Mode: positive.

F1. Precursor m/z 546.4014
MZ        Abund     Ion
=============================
57.071    11        C4H9+
71.086    29        C5H11+
85.102    22        C6H13+
87.044    5         C4H7O2+
89.060    100
121.065   15        C8H9O+
133.086   86
147.080   6         C10H11O+
154.945   5
165.091   30        C10H13O2+
177.112   36
209.117   13        C12H17O3+
247.206   22        C17H27O+
291.233   48        C19H31O2+
335.257   15
359.207   5         C18H31O7+
403.233   19        C20H35O8+
450.879   7
516.565   5
517.462   6
521.088   6
529.374   19        C29H53O8+ (NH3 lost)
ID: Tentatively CCCCCCCCCc1ccc(OCCOCCOCCOCCOCCOCCOCCO)cc1 or a related isomer (C29H52O8, [M+NH4]+). Likely class: Benzene and substituted derivatives. Estimated probability 0.52. tR 438 s.
Candidates for C29H52O8 [M+NH4]+, with the chance of each: CCCCCCCCCc1ccc(OCCOCCOCCOCCOCCOCCOCCO)cc1: 22%; CCCCCCC(C)(C)c1ccc(OCCOCCOCCOCCOCCOCCOCCO)cc1: 18%; something else: 60%

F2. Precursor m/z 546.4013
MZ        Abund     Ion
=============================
52.074    5
57.071    7         C4H9+
71.086    38        C5H11+
85.102    22        C6H13+
89.060    88
121.065   27        C8H9O+
133.086   100
165.091   26        C10H13O2+
177.112   24
209.117   12        C12H17O3+
236.172   7
247.206   19        C17H27O+
291.232   45        C19H31O2+
335.209   25
335.253   14
403.234   26        C20H35O8+
529.375   22        C29H53O8+ (NH3 lost)
ID: Tentatively CCCCCCCCCc1ccc(OCCOCCOCCOCCOCCOCCOCCO)cc1 or a related isomer (C29H52O8, [M+NH4]+). Likely class: Benzene and substituted derivatives. Estimated probability 0.52. tR 436 s.
Candidates for C29H52O8 [M+NH4]+, with the chance of each: CCCCCCCCCc1ccc(OCCOCCOCCOCCOCCOCCOCCO)cc1: 21%; CCCCCCC(C)(C)c1ccc(OCCOCCOCCOCCOCCOCCOCCO)cc1: 18%; something else: 61%

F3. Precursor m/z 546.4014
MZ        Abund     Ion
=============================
57.071    11        C4H9+
71.086    30        C5H11+
85.102    26        C6H13+
87.045    10        C4H7O2+
89.060    100
121.065   25        C8H9O+
129.970   5
129.979   4
133.086   91
163.112   5         C11H15O+
165.091   31        C10H13O2+
177.112   26
191.107   6         C12H15O2+
209.118   13        C12H17O3+
211.134   7         C12H19O3+
247.206   24        C17H27O+
291.233   52        C19H31O2+
335.261   9
359.206   6
403.234   27        C20H35O8+
529.375   21        C29H53O8+ (NH3 lost)
546.405   6         precursor
ID: Tentatively CCCCCCCCCc1ccc(OCCOCCOCCOCCOCCOCCOCCO)cc1 or a related isomer (C29H52O8, [M+NH4]+). Likely class: Benzene and substituted derivatives. Estimated probability 0.52. tR 439 s.
Candidates for C29H52O8 [M+NH4]+, with the chance of each: CCCCCCCCCc1ccc(OCCOCCOCCOCCOCCOCCOCCO)cc1: 22%; CCCCCCC(C)(C)c1ccc(OCCOCCOCCOCCOCCOCCOCCO)cc1: 18%; something else: 60%

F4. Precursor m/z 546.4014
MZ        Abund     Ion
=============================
57.071    8         C4H9+
71.086    25        C5H11+
85.102    21        C6H13+
87.045    6         C4H7O2+
89.060    100
121.065   23        C8H9O+
133.086   86
147.080   6         C10H11O+
157.927   5
165.091   21        C10H13O2+
177.112   30
191.109   6
209.118   18        C12H17O3+
247.206   26        C17H27O+
291.232   50        C19H31O2+
315.182   7
335.209   17
335.255   16
403.234   31        C20H35O8+
479.359   6         C25H51O8+ (C4H5N lost)
529.373   24        C29H53O8+ (NH3 lost)
536.069   5
ID: Tentatively CCCCCCCCCc1ccc(OCCOCCOCCOCCOCCOCCOCCO)cc1 or a related isomer (C29H52O8, [M+NH4]+). Likely class: Benzene and substituted derivatives. Estimated probability 0.52. tR 436 s.
Candidates for C29H52O8 [M+NH4]+, with the chance of each: CCCCCCCCCc1ccc(OCCOCCOCCOCCOCCOCCOCCO)cc1: 22%; CCCCCCC(C)(C)c1ccc(OCCOCCOCCOCCOCCOCCOCCO)cc1: 18%; something else: 60%

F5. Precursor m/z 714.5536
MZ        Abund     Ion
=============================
245.226   5         C18H29+
250.253   4         C17H32N+
262.253   100       C18H32N+
262.282   5
280.263   8         C18H34NO+
335.215   7
516.479   22        C34H62NO2+
534.488   14        C34H64NO3+
573.493   5
ID: Tentatively the lipid HexCer 34:2;O3 (C40H75NO9, [M+H]+). Estimated probability 0.61. tR 440 s.

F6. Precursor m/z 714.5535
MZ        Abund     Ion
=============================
250.253   8         C17H32N+
262.253   100       C18H32N+
272.259   7         C16H34NO2+
280.263   10
516.477   22
518.491   7
534.485   12
ID: Tentatively the lipid HexCer 34:2;O3 (C40H75NO9, [M+H]+). Estimated probability 0.51. tR 439 s.

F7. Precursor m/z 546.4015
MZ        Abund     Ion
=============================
57.071    12        C4H9+
71.086    30        C5H11+
85.102    24        C6H13+
87.045    10        C4H7O2+
89.060    100
121.065   20        C8H9O+
133.086   85
147.081   6         C10H11O+
165.091   20        C10H13O2+
177.112   29
209.118   16        C12H17O3+
221.137   8
243.752   6
247.206   24        C17H27O+
291.232   49        C19H31O2+
315.178   6
335.208   9
335.253   20
353.127   6
403.232   28
529.374   29        C29H53O8+ (NH3 lost)
546.404   7         precursor
ID: Tentatively CCCCCCCCCc1ccc(OCCOCCOCCOCCOCCOCCOCCO)cc1 or a related isomer (C29H52O8, [M+NH4]+). Likely class: Benzene and substituted derivatives. Estimated probability 0.52. tR 437 s.
Candidates for C29H52O8 [M+NH4]+, with the chance of each: CCCCCCCCCc1ccc(OCCOCCOCCOCCOCCOCCOCCO)cc1: 22%; CCCCCCC(C)(C)c1ccc(OCCOCCOCCOCCOCCOCCOCCO)cc1: 18%; something else: 60%

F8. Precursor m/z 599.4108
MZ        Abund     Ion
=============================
83.050    12        C5H7O+
93.070    13        C7H9+
109.101   13        C8H13+
119.086   13        C9H11+
121.102   23        C9H13+
125.096   17        C8H13O+
133.101   12        C10H13+
143.086   16        C11H11+
145.101   17        C11H13+
146.104   13
157.101   17        C12H13+
159.118   12        C12H15+
165.092   15        C10H13O2+
167.107   22        C10H15O2+
203.143   14        C14H19O+
221.154   55        C14H21O2+
222.158   36
233.155   14
235.150   12
281.191   12        C20H25O+
507.348   22        C33H47O4+ (C7H8 lost)
508.351   100
ID: Tentative composition C40H55O4+. A better scan would help confirm this. Estimated probability 0.79. tR 438 s.

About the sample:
Organism or sample type: Euthamia graminifolia
Instrument: Orbitrap Fusion
Setting: botanical garden, adult live plants
Material: stem
Data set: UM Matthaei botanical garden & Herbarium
